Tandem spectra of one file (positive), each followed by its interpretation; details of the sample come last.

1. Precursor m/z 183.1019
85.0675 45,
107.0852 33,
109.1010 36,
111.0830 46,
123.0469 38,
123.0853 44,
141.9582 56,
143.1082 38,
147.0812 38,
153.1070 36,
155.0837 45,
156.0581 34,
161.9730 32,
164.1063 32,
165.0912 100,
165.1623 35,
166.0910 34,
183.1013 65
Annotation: Ion formula probably C10H15O3+. Much of the strong signal is not assigned to this ion. tR 4.7 min.

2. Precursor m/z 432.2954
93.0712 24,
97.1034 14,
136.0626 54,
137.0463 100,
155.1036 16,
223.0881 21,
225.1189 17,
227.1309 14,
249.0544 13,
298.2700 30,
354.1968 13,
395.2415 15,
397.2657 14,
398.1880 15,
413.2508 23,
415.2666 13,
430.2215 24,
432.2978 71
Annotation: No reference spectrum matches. No confident formula. Neutral losses: NH3 to 415.2666. By mass alone: 97.1034 C7H13+, 93.0712 C7H9+. tR 4.9 min.

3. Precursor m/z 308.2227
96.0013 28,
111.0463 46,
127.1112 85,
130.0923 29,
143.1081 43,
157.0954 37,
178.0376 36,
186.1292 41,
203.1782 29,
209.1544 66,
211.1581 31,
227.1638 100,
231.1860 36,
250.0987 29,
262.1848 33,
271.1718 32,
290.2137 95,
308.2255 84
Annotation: Ion formula probably C18H30NO3+. This scan alone may not settle the call. tR 5.0 min.

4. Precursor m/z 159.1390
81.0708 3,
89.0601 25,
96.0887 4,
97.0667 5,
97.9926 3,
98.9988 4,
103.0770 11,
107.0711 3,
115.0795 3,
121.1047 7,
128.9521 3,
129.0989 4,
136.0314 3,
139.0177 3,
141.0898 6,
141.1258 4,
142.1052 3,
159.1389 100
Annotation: Likely formula C9H18O2 ([M+H]+, ion C9H19O2+). tR 5.0 min.

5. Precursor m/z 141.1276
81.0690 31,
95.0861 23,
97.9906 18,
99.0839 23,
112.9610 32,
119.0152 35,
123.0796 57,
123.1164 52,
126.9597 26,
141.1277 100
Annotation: Likely formula C9H16O ([M+H]+, ion C9H17O+). tR 5.0 min.

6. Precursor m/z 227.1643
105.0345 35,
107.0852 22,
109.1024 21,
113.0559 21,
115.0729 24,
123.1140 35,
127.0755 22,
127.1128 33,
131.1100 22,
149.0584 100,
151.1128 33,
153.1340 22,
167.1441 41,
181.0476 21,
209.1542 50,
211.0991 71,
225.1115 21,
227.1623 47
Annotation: Composition C13H23O3+; not identified further. This scan alone may not settle the call. tR 5.1 min.

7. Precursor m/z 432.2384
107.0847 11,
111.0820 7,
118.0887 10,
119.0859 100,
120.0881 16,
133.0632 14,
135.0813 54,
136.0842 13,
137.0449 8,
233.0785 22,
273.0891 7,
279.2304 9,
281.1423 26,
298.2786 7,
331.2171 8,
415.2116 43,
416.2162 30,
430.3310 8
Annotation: Ion formula probably C24H34NO6+. (p = 0.57). tR 5.2 min.
Annotated peaks: 415.2116 C24H31O6+ loss of NH3; 281.1423 C15H21O5+; 137.0449 C4H9O5+; 135.0813 C9H11O+; 119.0859 C9H11+; 118.0887 C5H12NO2+; 111.0820 C7H11O+

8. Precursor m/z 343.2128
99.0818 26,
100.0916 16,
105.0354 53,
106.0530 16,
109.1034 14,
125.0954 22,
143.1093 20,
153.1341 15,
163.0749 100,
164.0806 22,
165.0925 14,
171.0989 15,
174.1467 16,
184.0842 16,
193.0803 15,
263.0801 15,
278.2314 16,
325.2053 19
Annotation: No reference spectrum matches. No confident formula. Neutral losses: H2O to 325.2053. By mass alone: 143.1093 C8H15O2+, 109.1034 C8H13+. tR 5.2 min.

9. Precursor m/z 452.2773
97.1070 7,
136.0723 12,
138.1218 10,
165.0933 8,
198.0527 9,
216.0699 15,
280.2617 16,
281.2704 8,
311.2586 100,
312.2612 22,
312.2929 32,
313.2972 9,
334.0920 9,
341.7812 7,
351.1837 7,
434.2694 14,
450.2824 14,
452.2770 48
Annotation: Tentatively the lipid LPE 16:1 (C21H42NO7P, [M+H]+). (p = 0.64). tR 5.5 min.
Annotated peaks: 452.2770 C21H43NO7P+ precursor; 434.2694 C21H41NO6P+ loss of H2O; 312.2929 C19H38NO2+; 311.2586 C19H35O3+; 198.0527 C5H13NO5P+; 165.0933 C10H13O2+

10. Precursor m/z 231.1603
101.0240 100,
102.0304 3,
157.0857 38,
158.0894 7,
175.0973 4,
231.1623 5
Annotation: Tentatively Dibutyl succinate, CCCCOC(=O)CCC(=O)OCCCC or a related isomer (C12H22O4, [M+H]+). This scan alone may not settle the call. (p = 0.52). tR 5.6 min.
Structure candidates for C12H22O4 [M+H]+, most likely first: Dibutyl succinate, CCCCOC(=O)CCC(=O)OCCCC: 34%; 4-octoxy-4-oxobutanoic acid, CCCCCCCCOC(=O)CCC(=O)O: 4%; none of these: 62%
Annotated peaks: 231.1623 C12H23O4+ precursor; 175.0973 C8H15O4+ loss of C4H8; 157.0857 C8H13O3+ loss of C4H10O; 101.0240 C4H5O3+

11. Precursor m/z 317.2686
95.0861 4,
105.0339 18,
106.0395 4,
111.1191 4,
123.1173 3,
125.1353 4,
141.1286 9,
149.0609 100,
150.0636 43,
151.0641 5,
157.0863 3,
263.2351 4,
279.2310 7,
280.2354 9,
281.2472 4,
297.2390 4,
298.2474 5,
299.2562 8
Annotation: Likely formula C18H36O4 ([M+H]+, ion C18H37O4+). tR 5.6 min.

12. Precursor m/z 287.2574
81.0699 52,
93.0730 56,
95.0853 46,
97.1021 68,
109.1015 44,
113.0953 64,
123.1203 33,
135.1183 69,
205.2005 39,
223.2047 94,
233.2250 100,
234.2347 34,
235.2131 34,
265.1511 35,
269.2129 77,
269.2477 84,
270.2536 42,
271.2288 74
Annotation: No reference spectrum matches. No confident formula. Neutral losses: H2O to 269.2477, 3 H2O to 233.2250. By mass alone: 97.1021 C7H13+. tR 5.9 min.

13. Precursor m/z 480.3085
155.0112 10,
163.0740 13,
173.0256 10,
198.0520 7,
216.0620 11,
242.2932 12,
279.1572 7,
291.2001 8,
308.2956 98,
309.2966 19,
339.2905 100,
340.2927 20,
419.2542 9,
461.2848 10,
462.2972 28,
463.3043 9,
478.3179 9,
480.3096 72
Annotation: Tentatively the lipid LPE 18:1 (C23H46NO7P, [M+H]+). (p = 0.64). tR 6.0 min.
Annotated peaks: 480.3096 C23H47NO7P+ precursor; 462.2972 C23H45NO6P+ loss of H2O; 339.2905 C21H39O3+; 308.2956 C20H38NO+; 155.0112 C3H8O5P+

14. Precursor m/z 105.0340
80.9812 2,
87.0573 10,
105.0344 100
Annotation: Ion formula probably C7H5O+. Possibly formed in the source. tR 6.2 min.

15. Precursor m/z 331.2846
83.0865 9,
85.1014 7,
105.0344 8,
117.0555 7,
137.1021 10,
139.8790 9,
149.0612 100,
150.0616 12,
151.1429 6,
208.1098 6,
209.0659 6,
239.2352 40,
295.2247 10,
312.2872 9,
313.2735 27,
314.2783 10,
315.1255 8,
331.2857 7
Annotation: Ion formula probably C19H39O4+. The call may need more than this one scan. tR 6.2 min.

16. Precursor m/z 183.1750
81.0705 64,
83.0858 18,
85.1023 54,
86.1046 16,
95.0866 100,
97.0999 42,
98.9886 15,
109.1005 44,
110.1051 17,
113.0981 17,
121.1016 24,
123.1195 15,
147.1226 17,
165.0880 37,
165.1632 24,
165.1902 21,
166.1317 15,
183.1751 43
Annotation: Composition C12H23O+; not identified further. tR 6.3 min.

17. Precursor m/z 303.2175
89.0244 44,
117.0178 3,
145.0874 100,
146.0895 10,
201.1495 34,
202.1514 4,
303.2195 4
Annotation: Likely dibutyl 2-butoxybutanedioate, CCCCOC(=O)CC(OCCCC)C(=O)OCCCC (C16H30O5, [M+H]+). (p = 0.72). tR 6.7 min.
Structure candidates for C16H30O5 [M+H]+, most likely first: dibutyl 2-butoxybutanedioate, CCCCOC(=O)CC(OCCCC)C(=O)OCCCC: 72%; bis(2-methylpropyl) 2-(2-methylpropoxy)butanedioate, CC(C)COC(=O)CC(OCC(C)C)C(=O)OCC(C)C: 3%; none of these: 25%
Annotated peaks: 303.2195 C16H31O5+ precursor; 201.1495 C11H21O3+; 145.0874 C7H13O3+; 89.0244 C3H5O3+

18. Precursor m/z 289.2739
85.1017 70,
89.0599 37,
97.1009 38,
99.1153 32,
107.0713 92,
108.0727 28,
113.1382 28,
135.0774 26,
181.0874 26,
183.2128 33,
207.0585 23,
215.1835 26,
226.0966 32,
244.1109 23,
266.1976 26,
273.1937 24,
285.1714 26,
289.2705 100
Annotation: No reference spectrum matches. No confident formula. By mass alone: 89.0599 C4H9O2+, 85.1017 C6H13+. Commonly read as 89.0599 (polyethylene glycol unit), though other structures fit. tR 7.0 min.

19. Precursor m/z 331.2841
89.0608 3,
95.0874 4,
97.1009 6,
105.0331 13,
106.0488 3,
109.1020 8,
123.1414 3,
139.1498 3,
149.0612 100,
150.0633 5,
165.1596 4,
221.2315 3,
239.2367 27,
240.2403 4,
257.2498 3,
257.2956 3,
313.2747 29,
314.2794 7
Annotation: Composition C19H39O4+; not identified further. tR 7.2 min.

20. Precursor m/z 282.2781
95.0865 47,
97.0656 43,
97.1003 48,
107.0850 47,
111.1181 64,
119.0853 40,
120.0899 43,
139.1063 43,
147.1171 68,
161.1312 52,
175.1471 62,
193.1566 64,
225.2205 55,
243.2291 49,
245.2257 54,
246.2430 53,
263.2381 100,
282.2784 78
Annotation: Ion formula probably C18H36NO+. This scan alone may not settle the call. Much of the strong signal is not assigned to this ion. tR 7.3 min.

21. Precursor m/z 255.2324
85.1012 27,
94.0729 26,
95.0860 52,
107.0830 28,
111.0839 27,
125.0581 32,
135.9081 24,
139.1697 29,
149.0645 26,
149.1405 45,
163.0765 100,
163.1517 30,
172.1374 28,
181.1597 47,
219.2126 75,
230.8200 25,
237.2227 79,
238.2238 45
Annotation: Ion formula probably C16H31O2+. Much of the strong signal is not assigned to this ion. tR 7.4 min.

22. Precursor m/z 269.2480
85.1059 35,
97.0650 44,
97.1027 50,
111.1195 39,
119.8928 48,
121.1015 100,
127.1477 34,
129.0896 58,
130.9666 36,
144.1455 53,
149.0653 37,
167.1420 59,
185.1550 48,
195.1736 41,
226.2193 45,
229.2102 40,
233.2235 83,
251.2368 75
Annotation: Ion formula probably C17H33O2+. tR 7.5 min.

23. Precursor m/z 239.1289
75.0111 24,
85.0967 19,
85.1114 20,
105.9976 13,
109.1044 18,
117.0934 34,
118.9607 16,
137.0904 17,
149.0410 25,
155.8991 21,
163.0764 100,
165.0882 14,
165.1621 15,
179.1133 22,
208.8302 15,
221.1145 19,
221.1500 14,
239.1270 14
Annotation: Composition C13H19O4+; not identified further. This scan alone may not settle the call. Much of the strong signal is not assigned to this ion. tR 7.5 min.

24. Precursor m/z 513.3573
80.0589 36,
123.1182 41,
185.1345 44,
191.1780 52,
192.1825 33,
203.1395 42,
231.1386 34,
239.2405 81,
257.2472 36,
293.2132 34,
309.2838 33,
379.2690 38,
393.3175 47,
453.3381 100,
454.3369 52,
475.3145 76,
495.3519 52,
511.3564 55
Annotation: Ion formula probably C32H49O5+. This scan alone may not settle the call. tR 7.6 min.

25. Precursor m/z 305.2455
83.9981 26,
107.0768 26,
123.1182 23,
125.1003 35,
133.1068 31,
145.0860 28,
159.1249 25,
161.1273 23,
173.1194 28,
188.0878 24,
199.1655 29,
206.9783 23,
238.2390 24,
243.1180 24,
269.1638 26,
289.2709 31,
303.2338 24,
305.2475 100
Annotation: Composition C18H34NaO2+; not identified further. This ion alone may not settle the call. Much of the strong signal is not assigned to this ion. tR 7.8 min.

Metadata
Species: Homo sapiens
Instrument: maXis
Preparation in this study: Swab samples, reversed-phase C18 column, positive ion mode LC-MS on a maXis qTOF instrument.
Material: swab, mouth
Method: C18 column, positive mode, maXis
Dataset: Surferbiome Morocco
MassIVE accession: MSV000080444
